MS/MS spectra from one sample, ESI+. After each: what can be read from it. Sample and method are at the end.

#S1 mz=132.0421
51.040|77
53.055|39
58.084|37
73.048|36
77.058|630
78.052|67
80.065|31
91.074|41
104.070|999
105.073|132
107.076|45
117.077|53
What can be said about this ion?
No confident formula. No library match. Retention time: 56 s.

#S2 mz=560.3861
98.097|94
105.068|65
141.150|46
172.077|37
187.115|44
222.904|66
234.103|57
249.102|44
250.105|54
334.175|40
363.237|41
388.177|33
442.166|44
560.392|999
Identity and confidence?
Best ion formula, uncertain: C33H54NO6+. A better scan would help confirm this. Retention time: 89 s.

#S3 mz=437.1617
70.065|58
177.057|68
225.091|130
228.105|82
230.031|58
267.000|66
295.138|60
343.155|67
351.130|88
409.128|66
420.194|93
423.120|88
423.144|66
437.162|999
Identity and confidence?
Precursor loses C2H4 to 409.128. Fragments with one fitting formula: 70.065 C4H8N+. No confident formula. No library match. Retention time: 91 s.

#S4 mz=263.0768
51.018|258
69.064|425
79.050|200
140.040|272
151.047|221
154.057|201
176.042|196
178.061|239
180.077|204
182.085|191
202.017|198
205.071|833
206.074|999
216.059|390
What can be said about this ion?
Best ion formula, uncertain: C14H12N2NaO2+. This ion alone may not settle the call. Much of the strong signal is not assigned to this ion. Retention time: 95 s.

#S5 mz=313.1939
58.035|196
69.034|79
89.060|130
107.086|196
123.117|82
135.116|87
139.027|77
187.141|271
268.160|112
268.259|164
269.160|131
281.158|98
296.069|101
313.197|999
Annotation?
Fragments with one fitting formula: 123.117 C9H15+, 107.086 C8H11+, 89.060 C4H9O2+. No confident formula. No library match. Retention time: 135 s.

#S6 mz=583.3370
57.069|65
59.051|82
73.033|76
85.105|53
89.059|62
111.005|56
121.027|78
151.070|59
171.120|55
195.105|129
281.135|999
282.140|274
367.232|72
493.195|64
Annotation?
Fragments with one fitting formula: 89.059 C4H9O2+, 57.069 C4H9+. No confident formula. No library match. Retention time: 161 s.

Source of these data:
Source: Antarctic bacteria
MS platform: Agilent QTOF
Sample metadata: treatment: untreated control; medium: GYA
Data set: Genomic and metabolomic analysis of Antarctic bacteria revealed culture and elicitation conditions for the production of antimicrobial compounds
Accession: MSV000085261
